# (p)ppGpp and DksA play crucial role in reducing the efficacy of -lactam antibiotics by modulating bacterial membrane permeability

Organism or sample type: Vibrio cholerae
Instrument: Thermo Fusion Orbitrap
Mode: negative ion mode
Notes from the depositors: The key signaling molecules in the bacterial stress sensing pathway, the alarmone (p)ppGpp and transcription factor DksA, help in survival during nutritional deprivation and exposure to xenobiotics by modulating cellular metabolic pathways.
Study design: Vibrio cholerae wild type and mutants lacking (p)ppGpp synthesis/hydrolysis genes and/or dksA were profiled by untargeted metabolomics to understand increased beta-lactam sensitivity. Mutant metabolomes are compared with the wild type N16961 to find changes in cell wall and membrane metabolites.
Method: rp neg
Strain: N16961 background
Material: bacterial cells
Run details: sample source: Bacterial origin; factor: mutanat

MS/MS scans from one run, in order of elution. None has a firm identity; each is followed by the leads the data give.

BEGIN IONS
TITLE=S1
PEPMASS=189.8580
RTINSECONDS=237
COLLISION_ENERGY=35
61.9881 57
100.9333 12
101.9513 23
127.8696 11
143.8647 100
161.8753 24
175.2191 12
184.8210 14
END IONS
Likely inorganic or metal-containing ion.

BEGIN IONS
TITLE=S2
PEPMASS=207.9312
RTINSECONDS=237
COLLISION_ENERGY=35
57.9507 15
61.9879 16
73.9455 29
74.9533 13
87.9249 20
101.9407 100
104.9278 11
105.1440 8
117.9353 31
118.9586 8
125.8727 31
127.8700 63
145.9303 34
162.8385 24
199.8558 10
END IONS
Likely inorganic or metal-containing ion.

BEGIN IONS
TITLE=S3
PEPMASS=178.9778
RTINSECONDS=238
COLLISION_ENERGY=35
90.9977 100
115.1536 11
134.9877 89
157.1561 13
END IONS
Likely inorganic or metal-containing ion. A better scan would help confirm this.

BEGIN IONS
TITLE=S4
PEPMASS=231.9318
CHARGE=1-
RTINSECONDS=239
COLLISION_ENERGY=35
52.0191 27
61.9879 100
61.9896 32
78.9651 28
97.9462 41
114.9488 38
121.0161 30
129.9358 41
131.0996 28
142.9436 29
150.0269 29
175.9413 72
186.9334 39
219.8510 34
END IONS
Likely inorganic or metal-containing ion.

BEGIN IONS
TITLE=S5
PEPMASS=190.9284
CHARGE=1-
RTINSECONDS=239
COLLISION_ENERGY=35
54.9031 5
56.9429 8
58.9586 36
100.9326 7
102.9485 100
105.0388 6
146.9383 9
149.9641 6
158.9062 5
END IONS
Likely inorganic or metal-containing ion.

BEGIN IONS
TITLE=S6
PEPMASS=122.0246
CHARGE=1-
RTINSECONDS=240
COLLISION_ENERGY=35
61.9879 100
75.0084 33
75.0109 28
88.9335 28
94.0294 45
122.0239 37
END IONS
Ion formula C6H4NO2-; adduct and structure open. A better scan would help confirm this. Some main peaks are unassigned, so the spectrum may be mixed.

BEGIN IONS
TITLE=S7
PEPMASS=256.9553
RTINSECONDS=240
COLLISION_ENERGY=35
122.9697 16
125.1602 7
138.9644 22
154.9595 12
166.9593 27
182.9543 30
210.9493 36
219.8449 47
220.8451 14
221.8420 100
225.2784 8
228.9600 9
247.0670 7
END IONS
Likely inorganic or metal-containing ion.

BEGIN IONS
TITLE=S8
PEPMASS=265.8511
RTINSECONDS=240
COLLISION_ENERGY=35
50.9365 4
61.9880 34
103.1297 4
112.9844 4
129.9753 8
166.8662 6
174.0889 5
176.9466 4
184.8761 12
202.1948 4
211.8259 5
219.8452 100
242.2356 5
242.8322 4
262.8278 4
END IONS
Likely inorganic or metal-containing ion.

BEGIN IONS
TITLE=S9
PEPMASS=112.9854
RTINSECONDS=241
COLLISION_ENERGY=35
50.0177 2
68.9954 100 CF3- (CO2 lost)
69.0342 2
84.9902 3
85.0291 2
END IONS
Likely Trifluoroacetic acid, O=C(O)C(F)(F)F (C2HF3O2, [M-H]-). Class: Carboxylic acids and derivatives.
Candidates for C2HF3O2 [M-H]-, with the chance of each: 0.82 Trifluoroacetic acid, O=C(O)C(F)(F)F; 0.18 something else

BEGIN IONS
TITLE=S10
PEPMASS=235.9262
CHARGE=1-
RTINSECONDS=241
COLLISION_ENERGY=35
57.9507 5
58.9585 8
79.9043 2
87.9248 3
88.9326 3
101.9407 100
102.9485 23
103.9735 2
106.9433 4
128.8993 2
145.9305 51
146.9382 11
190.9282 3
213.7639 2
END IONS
Likely inorganic or metal-containing ion.

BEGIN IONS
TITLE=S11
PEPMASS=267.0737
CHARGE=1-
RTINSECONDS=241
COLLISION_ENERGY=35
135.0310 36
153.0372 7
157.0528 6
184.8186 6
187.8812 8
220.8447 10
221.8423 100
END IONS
Ion formula C10H11N4O5-; adduct and structure open. Some main peaks are unassigned, so the spectrum may be mixed.

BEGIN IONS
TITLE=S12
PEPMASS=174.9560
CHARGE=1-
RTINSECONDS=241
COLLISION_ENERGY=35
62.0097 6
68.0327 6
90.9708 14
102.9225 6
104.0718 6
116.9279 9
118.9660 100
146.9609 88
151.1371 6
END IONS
Reads as calcium adduct ion (CaC3H3O6-).

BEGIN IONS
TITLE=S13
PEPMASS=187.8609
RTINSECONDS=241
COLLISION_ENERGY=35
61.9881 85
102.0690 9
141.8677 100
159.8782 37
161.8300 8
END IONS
Likely inorganic or metal-containing ion.

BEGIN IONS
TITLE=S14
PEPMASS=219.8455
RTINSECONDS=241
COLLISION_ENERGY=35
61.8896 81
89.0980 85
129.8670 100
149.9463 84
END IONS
Likely inorganic or metal-containing ion.

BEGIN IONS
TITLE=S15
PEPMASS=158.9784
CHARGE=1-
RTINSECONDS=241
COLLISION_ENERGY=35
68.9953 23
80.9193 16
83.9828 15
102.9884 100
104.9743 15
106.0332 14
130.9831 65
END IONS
Reads as magnesium adduct ion (MgC3H3O6-). A better scan would help confirm this.

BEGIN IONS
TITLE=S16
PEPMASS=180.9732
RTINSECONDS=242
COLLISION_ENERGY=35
77.0622 11
77.9887 11
92.9195 38
92.9932 38
112.9853 100 C2F3O2- (CHNaO2 lost)
136.9831 27 C2HF3NaO2- (CO2 lost)
END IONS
Likely Trifluoroacetic acid, O=C(O)C(F)(F)F (C2HF3O2, [M-H+HCOONa]-). Class: Carboxylic acids and derivatives. This ion alone may not settle the call.

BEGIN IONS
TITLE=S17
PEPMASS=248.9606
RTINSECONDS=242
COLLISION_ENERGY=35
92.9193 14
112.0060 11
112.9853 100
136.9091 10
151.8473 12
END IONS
Likely inorganic or metal-containing ion. A better scan would help confirm this.

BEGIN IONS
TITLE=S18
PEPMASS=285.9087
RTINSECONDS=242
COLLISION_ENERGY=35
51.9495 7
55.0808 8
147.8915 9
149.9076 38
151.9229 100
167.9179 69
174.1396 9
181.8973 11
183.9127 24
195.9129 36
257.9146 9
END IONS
Likely inorganic or metal-containing ion.

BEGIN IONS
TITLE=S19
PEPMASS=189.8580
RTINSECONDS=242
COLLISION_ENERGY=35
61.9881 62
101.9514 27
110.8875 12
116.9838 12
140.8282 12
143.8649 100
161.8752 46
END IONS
Likely inorganic or metal-containing ion. A better scan would help confirm this.

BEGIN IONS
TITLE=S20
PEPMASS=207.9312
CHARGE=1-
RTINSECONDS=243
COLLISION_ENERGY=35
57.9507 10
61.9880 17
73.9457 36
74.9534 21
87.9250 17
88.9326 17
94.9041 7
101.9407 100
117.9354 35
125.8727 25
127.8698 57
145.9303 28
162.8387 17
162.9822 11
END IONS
Likely inorganic or metal-containing ion.

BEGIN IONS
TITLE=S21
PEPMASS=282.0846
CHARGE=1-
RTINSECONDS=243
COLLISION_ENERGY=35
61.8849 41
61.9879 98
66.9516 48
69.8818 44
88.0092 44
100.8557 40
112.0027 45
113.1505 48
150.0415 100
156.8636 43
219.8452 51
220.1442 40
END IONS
Ion formula probably C10H12N5O5-. A better scan would help confirm this. Some main peaks are unassigned, so the spectrum may be mixed.

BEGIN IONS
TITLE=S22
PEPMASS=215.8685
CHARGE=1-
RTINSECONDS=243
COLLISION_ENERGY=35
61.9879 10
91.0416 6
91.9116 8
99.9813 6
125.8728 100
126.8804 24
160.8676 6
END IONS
Likely inorganic or metal-containing ion.

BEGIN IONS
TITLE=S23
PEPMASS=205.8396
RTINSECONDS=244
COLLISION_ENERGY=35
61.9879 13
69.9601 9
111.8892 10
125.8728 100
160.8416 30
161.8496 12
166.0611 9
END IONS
Likely inorganic or metal-containing ion.

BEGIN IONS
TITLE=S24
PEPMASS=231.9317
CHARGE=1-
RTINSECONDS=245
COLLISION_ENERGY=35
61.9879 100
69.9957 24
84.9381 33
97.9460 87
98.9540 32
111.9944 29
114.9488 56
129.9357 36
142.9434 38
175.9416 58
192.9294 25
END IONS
Likely inorganic or metal-containing ion.

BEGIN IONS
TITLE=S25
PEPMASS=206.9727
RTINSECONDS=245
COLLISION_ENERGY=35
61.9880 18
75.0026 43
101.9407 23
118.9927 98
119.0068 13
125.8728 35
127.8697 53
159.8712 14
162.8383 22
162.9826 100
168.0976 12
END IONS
Likely inorganic or metal-containing ion.
